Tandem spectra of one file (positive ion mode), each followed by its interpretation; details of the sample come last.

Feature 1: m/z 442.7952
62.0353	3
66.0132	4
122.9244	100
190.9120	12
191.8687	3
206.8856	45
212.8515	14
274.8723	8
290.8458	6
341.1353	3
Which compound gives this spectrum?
Reads as inorganic or metal-containing ion. Confidence 0.80. RT 81 s.

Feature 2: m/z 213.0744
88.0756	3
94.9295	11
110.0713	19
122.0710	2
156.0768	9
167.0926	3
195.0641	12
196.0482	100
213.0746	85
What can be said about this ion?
Tentatively Arginine, NC(N)=NCCCC(N)C(=O)O (C6H14N4O2, [M+K]+). Class: Carboxylic acids and derivatives. This ion alone may not settle the call. Confidence 0.65. RT 82 s.

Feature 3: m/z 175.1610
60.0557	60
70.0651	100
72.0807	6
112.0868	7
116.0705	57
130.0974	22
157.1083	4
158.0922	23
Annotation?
No confident match or formula. RT 83 s.

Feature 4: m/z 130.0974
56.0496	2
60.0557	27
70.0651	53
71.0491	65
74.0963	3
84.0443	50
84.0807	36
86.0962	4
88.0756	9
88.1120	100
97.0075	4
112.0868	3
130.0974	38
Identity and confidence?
Tentative composition C5H12N3O+. May be an in-source fragment. Confidence 0.88. RT 84 s.

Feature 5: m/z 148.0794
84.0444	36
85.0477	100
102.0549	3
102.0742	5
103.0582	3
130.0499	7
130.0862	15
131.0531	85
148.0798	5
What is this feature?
Tentative composition C5H11N2O3+. The selected precursor is its M+1 isotope peak. RT 86 s.

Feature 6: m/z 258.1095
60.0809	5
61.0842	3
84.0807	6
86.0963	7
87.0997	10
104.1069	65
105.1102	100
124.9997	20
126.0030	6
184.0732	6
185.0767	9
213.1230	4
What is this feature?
Ion formula C8H21NO6P+; adduct and structure open. Much of the strong signal is not assigned to this ion. RT 90 s.

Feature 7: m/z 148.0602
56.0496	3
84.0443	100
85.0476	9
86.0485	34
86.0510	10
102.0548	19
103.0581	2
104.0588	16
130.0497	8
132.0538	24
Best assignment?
[M+H]+ of C5H9NO4, probably glutamic acid, NC(CCC(=O)O)C(=O)O. Class: Carboxylic acids and derivatives. Confidence 0.84. RT 90 s.
Chance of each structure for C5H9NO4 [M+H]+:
glutamic acid, NC(CCC(=O)O)C(=O)O 0.84
other 0.16

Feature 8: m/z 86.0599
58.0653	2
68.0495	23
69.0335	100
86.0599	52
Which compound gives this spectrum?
Tentatively 2-Pyrrolidinone, OC1=NCCC1 or a related isomer (C4H7NO, [M+H]+). Confidence 0.67. RT 93 s.
Chance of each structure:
2-Pyrrolidinone, OC1=NCCC1 as [M+H]+ 0.33
gamma-Aminobutyric acid, NCCCC(=O)O as [M+H-H2O]+ 0.05
other 0.62

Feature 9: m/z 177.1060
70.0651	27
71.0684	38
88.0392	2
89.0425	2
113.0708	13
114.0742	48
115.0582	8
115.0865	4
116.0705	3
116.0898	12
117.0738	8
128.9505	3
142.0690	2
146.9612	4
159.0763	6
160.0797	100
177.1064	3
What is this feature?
Ion formula C6H14N3O3+; adduct and structure open. The selected precursor is its M+1 isotope peak. RT 94 s.

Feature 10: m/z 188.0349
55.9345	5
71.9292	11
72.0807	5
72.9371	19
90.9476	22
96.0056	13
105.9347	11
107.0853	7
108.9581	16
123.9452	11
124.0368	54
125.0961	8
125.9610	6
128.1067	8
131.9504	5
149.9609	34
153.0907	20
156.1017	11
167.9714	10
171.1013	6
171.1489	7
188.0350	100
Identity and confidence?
Tentatively Methionine sulfoxide, C[S+]([O-])CCC(N)C(=O)O (C5H11NO3S, [M+Na]+). RT 97 s.

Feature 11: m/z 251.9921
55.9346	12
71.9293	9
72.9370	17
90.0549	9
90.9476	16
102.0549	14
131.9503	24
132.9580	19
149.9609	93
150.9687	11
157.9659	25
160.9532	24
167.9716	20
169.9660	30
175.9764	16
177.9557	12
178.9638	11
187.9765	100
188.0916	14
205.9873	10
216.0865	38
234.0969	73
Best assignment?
Reads as inorganic or metal-containing ion. Confidence 0.65. RT 98 s.

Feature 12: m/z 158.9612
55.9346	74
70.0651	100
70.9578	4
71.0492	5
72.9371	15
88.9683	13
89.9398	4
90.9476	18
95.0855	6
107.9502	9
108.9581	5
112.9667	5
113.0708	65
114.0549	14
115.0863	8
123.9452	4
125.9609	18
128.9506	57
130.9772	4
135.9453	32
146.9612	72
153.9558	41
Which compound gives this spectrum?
Reads as inorganic or metal-containing ion. Confidence 0.80. RT 99 s.

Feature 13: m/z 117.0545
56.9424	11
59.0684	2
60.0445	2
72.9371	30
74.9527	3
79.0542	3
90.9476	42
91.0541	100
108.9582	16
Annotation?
Tentative composition C5H9O3+. This ion alone may not settle the call. Much of the strong signal is not assigned to this ion. RT 100 s.

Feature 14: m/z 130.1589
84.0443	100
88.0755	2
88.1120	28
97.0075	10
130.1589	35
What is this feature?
Ion formula C8H20N+; adduct and structure open. Much of the strong signal is not assigned to this ion. RT 102 s.

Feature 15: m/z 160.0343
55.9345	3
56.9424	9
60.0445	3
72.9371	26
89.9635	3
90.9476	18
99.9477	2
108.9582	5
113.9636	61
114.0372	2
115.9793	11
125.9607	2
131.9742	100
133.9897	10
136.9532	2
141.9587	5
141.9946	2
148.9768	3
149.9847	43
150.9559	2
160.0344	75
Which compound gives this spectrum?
Reads as inorganic or metal-containing ion. Confidence 0.80. RT 106 s.

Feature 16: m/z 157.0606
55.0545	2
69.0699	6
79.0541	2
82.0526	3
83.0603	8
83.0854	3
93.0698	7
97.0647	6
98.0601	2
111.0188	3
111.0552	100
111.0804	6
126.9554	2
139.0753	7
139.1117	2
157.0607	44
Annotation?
Main product ions: 111.0552 C5H7N2O+, 83.0603 C4H7N2+. Tentatively O=C(O)C(O)Cc1c[nH]cn1 (C6H8N2O3, [M+H]+). Confidence 0.68. RT 110 s.
Chance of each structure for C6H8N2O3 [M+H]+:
O=C(O)C(O)Cc1c[nH]cn1 0.68
2-hydroxy-3-(1H-pyrazol-5-yl)propanoic acid, O=C(O)C(O)Cc1ccn[nH]1 0.03
other 0.29

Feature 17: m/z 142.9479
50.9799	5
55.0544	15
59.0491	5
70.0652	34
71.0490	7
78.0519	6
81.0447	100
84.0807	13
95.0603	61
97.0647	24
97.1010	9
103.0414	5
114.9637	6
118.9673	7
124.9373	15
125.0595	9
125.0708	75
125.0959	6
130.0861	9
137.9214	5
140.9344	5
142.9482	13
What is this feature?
Losses from the precursor: H2O to 124.9373. RT 110 s.

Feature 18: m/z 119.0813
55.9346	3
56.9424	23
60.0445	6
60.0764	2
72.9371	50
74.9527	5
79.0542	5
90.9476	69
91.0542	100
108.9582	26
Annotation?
Fragments with one fitting formula: 60.0445 C2H6NO+. RT 111 s.

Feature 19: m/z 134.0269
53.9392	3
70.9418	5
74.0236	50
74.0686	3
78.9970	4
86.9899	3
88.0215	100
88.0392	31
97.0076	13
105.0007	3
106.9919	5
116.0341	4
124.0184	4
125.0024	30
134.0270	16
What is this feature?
Peaks explained: 88.0392 C3H6NO2+, 88.0215 C3H6NS+, 74.0236 C2H4NO2+. [M+H]+ of C4H7NO2S, probably Thiazolidine-4-carboxylic acid, O=C(O)C1CSCN1. Class: Carboxylic acids and derivatives. Confidence 0.81. RT 112 s.
Chance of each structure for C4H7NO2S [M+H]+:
Thiazolidine-4-carboxylic acid, O=C(O)C1CSCN1 0.81
2-amino-4-sulfanylidenebutanoic acid, NC(CC=S)C(=O)O 0.05
other 0.14

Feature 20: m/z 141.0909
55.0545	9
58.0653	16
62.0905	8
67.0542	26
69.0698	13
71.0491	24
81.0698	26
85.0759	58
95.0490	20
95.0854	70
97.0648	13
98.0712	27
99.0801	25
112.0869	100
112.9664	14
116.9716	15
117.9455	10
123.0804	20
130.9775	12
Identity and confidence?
Likely formula C8H12O2 ([M+H]+, ion C8H13O2+). RT 117 s.

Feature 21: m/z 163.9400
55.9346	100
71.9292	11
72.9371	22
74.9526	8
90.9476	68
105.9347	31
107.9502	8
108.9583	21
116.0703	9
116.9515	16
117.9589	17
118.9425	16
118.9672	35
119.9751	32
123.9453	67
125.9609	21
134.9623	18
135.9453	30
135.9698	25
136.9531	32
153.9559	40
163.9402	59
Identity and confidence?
Reads as inorganic or metal-containing ion. Confidence 0.80. RT 117 s.

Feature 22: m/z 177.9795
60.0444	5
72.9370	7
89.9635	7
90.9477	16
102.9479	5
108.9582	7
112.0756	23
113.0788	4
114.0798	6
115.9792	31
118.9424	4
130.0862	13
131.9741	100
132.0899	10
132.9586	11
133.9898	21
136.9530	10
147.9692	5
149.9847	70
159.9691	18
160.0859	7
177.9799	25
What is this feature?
Reads as inorganic or metal-containing ion. Confidence 0.80. RT 119 s.

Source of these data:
Source: Komagataella phaffii
Acquired on: Q Exactive HF
Method: reverse phase, positive mode, DDA, Q Exactive HF
Study: Komagataella phaffii metabolites RP ACN
